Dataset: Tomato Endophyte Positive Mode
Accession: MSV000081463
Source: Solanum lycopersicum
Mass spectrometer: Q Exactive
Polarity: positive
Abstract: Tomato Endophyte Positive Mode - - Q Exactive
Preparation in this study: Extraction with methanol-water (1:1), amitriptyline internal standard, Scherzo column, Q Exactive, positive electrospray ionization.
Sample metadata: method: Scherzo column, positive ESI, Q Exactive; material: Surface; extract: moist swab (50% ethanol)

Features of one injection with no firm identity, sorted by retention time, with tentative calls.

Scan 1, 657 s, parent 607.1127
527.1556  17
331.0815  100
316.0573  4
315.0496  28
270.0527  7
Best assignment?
Candidate ion formulas, none certain: C27H27O14S+ (score 0.70, explains 100%). If right, neutral C27H26O14S, [M+H]+. If C27H27O14S+: assigned ions: 527.1556 C27H27O11+, 331.0815 C17H15O7+. Losses from the precursor: SO3 to 527.1556.

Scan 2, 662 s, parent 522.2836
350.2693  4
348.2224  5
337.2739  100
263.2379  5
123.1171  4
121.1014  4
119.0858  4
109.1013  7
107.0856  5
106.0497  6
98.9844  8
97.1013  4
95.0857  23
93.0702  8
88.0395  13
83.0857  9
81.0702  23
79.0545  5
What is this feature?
Probably LPS 18:2, C24H44NO9P, as [M+H]+. Confidence 0.82.
Assigned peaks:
m/z 79.0545 C6H7+
m/z 81.0702 C6H9+
m/z 83.0857 C6H11+
m/z 88.0395 C3H6NO2+
m/z 93.0702 C7H9+
m/z 95.0857 C7H11+
m/z 98.9844 H4O4P+
m/z 106.0497 C3H8NO3+
m/z 107.0856 C8H11+
m/z 109.1013 C8H13+
m/z 263.2379 C18H31O+
m/z 337.2739 C21H37O3+
m/z 350.2693 C21H36NO3+

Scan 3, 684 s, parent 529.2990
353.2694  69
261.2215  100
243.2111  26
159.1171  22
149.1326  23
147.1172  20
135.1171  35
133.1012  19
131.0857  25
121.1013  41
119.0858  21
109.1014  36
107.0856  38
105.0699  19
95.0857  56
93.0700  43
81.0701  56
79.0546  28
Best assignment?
Ion C27H45O10+, likely [M+H]+ of C27H44O10; structure open. Class: Fatty Acyls. Confidence 0.80.
Assigned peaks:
m/z 79.0546 C6H7+
m/z 81.0701 C6H9+
m/z 93.0700 C7H9+
m/z 95.0857 C7H11+
m/z 105.0699 C8H9+
m/z 107.0856 C8H11+
m/z 109.1014 C8H13+
m/z 119.0858 C9H11+
m/z 121.1013 C9H13+
m/z 131.0857 C10H11+
m/z 133.1012 C10H13+
m/z 135.1171 C10H15+
m/z 147.1172 C11H15+
m/z 149.1326 C11H17+
m/z 159.1171 C12H15+
m/z 243.2111 C18H27+
m/z 261.2215 C18H29O+
m/z 353.2694 C21H37O4+
Ranked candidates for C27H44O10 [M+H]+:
CCC=CCC=CCC=CCCCCCCCC(=O)OCC(O)COC1OC(C(=O)O)C(O)C(O)C1O (in silico): 13%
other: 87%

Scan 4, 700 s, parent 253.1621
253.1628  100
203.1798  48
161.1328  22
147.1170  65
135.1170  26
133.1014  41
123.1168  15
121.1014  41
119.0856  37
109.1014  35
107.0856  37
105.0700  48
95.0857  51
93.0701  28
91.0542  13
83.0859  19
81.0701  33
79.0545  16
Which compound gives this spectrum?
Best ion formula, uncertain: C15H25OS+. Confidence 0.58.
Assigned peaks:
m/z 79.0545 C6H7+
m/z 81.0701 C6H9+
m/z 83.0859 C6H11+
m/z 91.0542 C7H7+
m/z 93.0701 C7H9+
m/z 95.0857 C7H11+
m/z 105.0700 C8H9+
m/z 107.0856 C8H11+
m/z 109.1014 C8H13+
m/z 119.0856 C9H11+
m/z 121.1014 C9H13+
m/z 123.1168 C9H15+
m/z 133.1014 C10H13+
m/z 135.1170 C10H15+
m/z 147.1170 C11H15+
m/z 161.1328 C12H17+
m/z 203.1798 C15H23+
m/z 253.1628 precursor

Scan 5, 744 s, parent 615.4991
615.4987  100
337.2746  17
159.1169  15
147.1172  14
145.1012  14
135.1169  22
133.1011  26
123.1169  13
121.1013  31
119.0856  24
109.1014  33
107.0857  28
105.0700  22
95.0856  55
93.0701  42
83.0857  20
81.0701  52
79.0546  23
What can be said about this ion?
Ion C39H67O5+, likely [M+H]+ of C39H66O5; structure open. Class: Glycerolipids. Confidence 0.87.
Assigned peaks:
m/z 79.0546 C6H7+
m/z 81.0701 C6H9+
m/z 83.0857 C6H11+
m/z 93.0701 C7H9+
m/z 95.0856 C7H11+
m/z 105.0700 C8H9+
m/z 107.0857 C8H11+
m/z 109.1014 C8H13+
m/z 119.0856 C9H11+
m/z 121.1013 C9H13+
m/z 123.1169 C9H15+
m/z 133.1011 C10H13+
m/z 135.1169 C10H15+
m/z 145.1012 C11H13+
m/z 147.1172 C11H15+
m/z 159.1169 C12H15+
m/z 337.2746 C21H37O3+
m/z 615.4987 precursor

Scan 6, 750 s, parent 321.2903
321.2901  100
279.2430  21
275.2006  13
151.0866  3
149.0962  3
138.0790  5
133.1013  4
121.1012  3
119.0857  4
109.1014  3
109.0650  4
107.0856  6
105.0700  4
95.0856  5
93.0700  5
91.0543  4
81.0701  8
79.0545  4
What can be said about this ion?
Best ion formula, uncertain: C20H37N2O+. This spectrum alone may not be enough to confirm it. Confidence 0.51.
Assigned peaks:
m/z 79.0545 C6H7+
m/z 81.0701 C6H9+
m/z 91.0543 C7H7+
m/z 93.0700 C7H9+
m/z 95.0856 C7H11+
m/z 105.0700 C8H9+
m/z 107.0856 C8H11+
m/z 109.0650 C7H9O+
m/z 109.1014 C8H13+
m/z 119.0857 C9H11+
m/z 121.1012 C9H13+
m/z 133.1013 C10H13+
m/z 138.0790 C7H10N2O+•
m/z 149.0962 C10H13O+
m/z 151.0866 C8H11N2O+
m/z 279.2430 C17H31N2O+
m/z 321.2901 precursor

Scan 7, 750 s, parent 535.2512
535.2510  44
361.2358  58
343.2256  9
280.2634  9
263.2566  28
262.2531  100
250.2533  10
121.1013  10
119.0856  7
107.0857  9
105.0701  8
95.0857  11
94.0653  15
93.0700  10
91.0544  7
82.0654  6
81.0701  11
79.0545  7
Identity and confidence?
Ion C26H40NaO10+, likely [M+Na]+ of C26H40O10; structure open. Some main peaks are unassigned, so the spectrum may be mixed.

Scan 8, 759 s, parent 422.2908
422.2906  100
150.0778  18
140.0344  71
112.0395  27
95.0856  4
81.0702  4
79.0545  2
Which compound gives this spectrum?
Ion C24H40NO5+, likely [M+H]+ of C24H39NO5; structure open. Confidence 0.85.
Assigned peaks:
m/z 81.0702 C6H9+
m/z 95.0856 C7H11+
m/z 112.0395 C5H6NO2+
m/z 140.0344 C6H6NO3+
m/z 422.2906 precursor

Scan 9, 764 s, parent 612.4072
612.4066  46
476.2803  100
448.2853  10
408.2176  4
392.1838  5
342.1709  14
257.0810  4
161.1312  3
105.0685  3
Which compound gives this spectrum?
Best ion formula, uncertain: C31H59NNaO9+. This ion alone may not settle the call.

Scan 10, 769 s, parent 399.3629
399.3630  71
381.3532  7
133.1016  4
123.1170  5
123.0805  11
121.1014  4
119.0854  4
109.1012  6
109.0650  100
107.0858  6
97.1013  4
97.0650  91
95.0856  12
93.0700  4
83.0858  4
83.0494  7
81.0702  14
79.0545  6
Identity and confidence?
Tentatively campest-4-en-3-one, CC(C)C(C)CCC(C)C1CCC2C3CCC4=CC(=O)CCC4(C)C3CCC12C (C28H46O, [M+H]+). Class: Steroids and steroid derivatives. Confidence 0.70.
Assigned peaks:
m/z 79.0545 C6H7+
m/z 81.0702 C6H9+
m/z 83.0494 C5H7O+
m/z 93.0700 C7H9+
m/z 95.0856 C7H11+
m/z 97.0650 C6H9O+
m/z 97.1013 C7H13+
m/z 107.0858 C8H11+
m/z 109.0650 C7H9O+
m/z 109.1012 C8H13+
m/z 119.0854 C9H11+
m/z 121.1014 C9H13+
m/z 123.0805 C8H11O+
m/z 123.1170 C9H15+
m/z 133.1016 C10H13+
m/z 381.3532 C28H45+
m/z 399.3630 precursor
Ranked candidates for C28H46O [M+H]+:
campest-4-en-3-one, CC(C)C(C)CCC(C)C1CCC2C3CCC4=CC(=O)CCC4(C)C3CCC12C: 70%
CCC(C)CCCC(C)C1CCC2C3CCC4=CC(=O)CCC4(C)C3CCC12C: 3%
other: 27%

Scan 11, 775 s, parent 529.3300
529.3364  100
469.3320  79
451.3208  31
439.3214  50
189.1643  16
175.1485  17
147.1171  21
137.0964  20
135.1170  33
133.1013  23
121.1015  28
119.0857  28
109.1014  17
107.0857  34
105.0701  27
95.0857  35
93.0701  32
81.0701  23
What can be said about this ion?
Candidate ion formulas, none certain: C28H50O7P+ (score 0.36, explains 100%); C35H45O4+ (score 0.15, explains 100%). By mass alone: 147.1171 C11H15+, 135.1170 C10H15+, 133.1013 C10H13+, 121.1015 C9H13+, 119.0857 C9H11+, 109.1014 C8H13+, 107.0857 C8H11+, 105.0701 C8H9+, 95.0857 C7H11+, 93.0701 C7H9+, 81.0701 C6H9+.

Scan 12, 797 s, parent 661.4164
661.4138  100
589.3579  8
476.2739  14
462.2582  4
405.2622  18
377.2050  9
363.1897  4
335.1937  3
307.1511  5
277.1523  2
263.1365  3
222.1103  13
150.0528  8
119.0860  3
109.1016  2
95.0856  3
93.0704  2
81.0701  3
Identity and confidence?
Ion C33H58N4NaO8+, likely [M+Na]+ of C33H58N4O8; structure open. Class: Peptidomimetics. Confidence 0.82.
Assigned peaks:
m/z 81.0701 C6H9+
m/z 93.0704 C7H9+
m/z 95.0856 C7H11+
m/z 109.1016 C8H13+
m/z 119.0860 C9H11+
m/z 150.0528 C6H9NNaO2+
m/z 222.1103 C10H17NNaO3+
m/z 661.4138 precursor
Ranked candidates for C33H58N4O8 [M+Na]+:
Sporidesmolide-I, CC(C)CC1N=C(O)C(C(C)C)N=C(O)C(C(C)C)OC(=O)C(CC(C)C)N(C)C(=O)C(C(C)C)N=C(O)C(C(C)C)OC1=O: 15%
CC(C)CC1NC(=O)C(C(C)C)NC(=O)CC(C)COC(=O)C(CC(C)C)N(C)C(=O)C(C(C)C)NC(=O)C(C(C)C)OC1=O: 14%
other: 71%

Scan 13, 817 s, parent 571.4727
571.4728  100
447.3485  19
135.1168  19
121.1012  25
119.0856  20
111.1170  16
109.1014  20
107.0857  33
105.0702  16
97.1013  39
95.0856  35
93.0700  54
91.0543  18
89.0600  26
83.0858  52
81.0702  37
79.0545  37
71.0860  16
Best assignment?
Best ion formula, uncertain: C37H63O4+.
Assigned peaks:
m/z 71.0860 C5H11+
m/z 79.0545 C6H7+
m/z 81.0702 C6H9+
m/z 83.0858 C6H11+
m/z 91.0543 C7H7+
m/z 93.0700 C7H9+
m/z 95.0856 C7H11+
m/z 97.1013 C7H13+
m/z 105.0702 C8H9+
m/z 107.0857 C8H11+
m/z 109.1014 C8H13+
m/z 111.1170 C8H15+
m/z 119.0856 C9H11+
m/z 121.1012 C9H13+
m/z 135.1168 C10H15+
m/z 447.3485 C28H47O4+
m/z 571.4728 precursor

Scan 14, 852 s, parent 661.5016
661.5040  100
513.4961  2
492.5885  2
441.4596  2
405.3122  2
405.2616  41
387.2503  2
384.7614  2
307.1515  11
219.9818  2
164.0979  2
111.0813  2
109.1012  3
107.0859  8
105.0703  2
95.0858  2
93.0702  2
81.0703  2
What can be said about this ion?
By mass alone: 111.0813 C7H11O+, 109.1012 C8H13+, 107.0859 C8H11+, 95.0858 C7H11+, 93.0702 C7H9+, 81.0703 C6H9+.

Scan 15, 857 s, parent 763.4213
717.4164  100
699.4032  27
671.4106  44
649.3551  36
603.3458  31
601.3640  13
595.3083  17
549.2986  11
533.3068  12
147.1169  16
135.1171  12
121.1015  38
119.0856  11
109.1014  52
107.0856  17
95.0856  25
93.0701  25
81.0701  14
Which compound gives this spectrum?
Losses from the precursor: CH2O2 to 717.4164, CH2O2 + H2O to 699.4032. By mass alone: 147.1169 C11H15+, 135.1171 C10H15+, 121.1015 C9H13+, 119.0856 C9H11+, 109.1014 C8H13+, 107.0856 C8H11+, 95.0856 C7H11+, 93.0701 C7H9+, 81.0701 C6H9+.

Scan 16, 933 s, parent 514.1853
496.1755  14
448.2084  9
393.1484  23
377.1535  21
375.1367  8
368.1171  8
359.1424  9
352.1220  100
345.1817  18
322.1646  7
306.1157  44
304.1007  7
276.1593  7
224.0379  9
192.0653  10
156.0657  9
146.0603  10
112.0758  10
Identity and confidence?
Candidate ion formulas, none certain: C22H32N3O9S+ (score 0.22, explains 100%). Losses from the precursor: H2O to 496.1755.
